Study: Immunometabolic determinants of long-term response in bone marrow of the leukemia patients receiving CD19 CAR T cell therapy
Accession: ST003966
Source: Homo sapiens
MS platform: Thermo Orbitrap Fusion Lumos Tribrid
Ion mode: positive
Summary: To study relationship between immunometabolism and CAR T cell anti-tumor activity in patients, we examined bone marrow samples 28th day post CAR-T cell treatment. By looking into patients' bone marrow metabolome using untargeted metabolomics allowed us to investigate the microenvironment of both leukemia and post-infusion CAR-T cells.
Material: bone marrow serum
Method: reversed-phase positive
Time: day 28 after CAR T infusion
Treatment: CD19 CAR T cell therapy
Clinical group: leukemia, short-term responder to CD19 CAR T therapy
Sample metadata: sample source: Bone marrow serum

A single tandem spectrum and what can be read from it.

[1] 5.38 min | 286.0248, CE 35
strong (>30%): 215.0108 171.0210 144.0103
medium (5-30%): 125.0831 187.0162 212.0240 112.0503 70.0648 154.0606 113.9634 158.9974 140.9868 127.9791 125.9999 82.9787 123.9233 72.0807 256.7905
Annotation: Losses from the precursor: C2H2O3 to 212.0240. No confident formula. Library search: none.
